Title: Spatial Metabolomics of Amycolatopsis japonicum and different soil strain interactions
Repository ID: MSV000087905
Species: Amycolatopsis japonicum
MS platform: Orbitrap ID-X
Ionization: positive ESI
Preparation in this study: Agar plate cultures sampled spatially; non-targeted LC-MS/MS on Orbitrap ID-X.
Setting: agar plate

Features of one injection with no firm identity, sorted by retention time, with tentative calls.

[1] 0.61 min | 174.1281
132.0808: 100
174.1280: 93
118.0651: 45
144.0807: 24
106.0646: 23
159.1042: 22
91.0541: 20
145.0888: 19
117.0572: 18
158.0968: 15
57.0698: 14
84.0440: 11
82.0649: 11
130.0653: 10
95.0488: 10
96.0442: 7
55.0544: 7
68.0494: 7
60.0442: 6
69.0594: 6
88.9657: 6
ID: Neutral losses: C3H6 to 132.0808, C4H8 to 118.0651, C5H8 to 106.0646. Tentatively 2,2,4-Trimethyl-1,2-dihydroquinoline, CC1=CC(C)(C)Nc2ccccc21 (C12H15N, [M+H]+). Class: Quinolines and derivatives.
Candidates for C12H15N [M+H]+, with the chance of each: 2,2,4-Trimethyl-1,2-dihydroquinoline, CC1=CC(C)(C)Nc2ccccc21: 0.56; not listed: 0.44

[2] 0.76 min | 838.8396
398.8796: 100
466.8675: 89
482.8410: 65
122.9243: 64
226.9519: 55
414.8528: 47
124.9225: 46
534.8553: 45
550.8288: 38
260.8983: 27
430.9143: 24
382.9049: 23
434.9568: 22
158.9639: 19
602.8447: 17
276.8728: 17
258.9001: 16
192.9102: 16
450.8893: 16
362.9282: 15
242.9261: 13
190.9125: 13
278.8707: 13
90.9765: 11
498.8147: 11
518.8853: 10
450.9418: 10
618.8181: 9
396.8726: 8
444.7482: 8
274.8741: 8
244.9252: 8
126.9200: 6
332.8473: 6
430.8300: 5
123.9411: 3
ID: Probably not a sample metabolite as such: salt cluster ion, C12H12O24Na13+. A better scan would help confirm this.

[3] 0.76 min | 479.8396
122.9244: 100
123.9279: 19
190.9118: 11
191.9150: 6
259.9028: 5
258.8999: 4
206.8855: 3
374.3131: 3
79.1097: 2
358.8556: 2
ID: Reads as inorganic or metal-containing ion.

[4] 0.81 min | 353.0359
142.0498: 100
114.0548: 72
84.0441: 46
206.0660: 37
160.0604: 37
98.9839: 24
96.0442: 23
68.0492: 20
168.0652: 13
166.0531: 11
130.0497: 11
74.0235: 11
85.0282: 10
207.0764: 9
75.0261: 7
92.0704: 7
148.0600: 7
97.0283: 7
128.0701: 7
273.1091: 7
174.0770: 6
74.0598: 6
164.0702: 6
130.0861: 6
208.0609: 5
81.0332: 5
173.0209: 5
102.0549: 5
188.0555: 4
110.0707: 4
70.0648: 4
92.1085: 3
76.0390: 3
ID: Best ion formula, uncertain: C10H15KN2NaO8+. Another ion of the same compound would help confirm this.

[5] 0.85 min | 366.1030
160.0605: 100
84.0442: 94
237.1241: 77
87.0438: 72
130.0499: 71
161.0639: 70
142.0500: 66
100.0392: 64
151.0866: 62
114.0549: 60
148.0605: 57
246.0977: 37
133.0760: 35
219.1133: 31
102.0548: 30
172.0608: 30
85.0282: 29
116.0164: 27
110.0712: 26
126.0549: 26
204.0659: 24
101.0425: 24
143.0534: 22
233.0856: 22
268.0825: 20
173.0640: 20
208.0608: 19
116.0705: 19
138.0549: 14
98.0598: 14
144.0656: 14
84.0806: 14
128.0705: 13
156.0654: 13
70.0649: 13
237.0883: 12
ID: Ion C13H20NO11+, likely [M+H]+ of C13H19NO11; structure open. Class: Carboxylic acids and derivatives. A better scan would help confirm this.

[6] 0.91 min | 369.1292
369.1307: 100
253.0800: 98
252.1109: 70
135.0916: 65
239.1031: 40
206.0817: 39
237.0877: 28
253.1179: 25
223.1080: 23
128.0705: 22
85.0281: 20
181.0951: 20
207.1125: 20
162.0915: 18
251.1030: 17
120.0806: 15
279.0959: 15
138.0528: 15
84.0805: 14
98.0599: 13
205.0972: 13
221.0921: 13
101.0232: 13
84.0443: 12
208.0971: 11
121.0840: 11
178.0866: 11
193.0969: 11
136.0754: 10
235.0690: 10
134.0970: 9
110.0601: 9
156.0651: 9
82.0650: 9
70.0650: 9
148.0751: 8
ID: Neutral losses: C5H8O4 to 237.0877, C6H8O6 to 193.0969. Formula candidates: C16H21N2O8+ 0.72. Top candidate: [M+H]+ of C16H20N2O8. Assuming C16H21N2O8+: fragments: 239.1031 C11H15N2O4+, 135.0916 C8H11N2+. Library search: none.

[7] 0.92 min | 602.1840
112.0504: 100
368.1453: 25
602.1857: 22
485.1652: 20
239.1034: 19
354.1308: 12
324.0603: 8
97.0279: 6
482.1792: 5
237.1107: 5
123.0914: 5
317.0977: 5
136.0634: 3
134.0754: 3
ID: Small ions: 123.0914 C7H11N2+, 112.0504 C4H6N3O+. Formula candidates: C25H36N3O10S2+ 0.14. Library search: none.

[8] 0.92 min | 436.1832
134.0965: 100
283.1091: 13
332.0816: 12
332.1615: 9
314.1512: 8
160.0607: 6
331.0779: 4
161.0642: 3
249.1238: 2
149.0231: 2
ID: Small ions: 160.0607 C6H10NO4+, 134.0965 C9H12N+. Formula: undetermined. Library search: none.
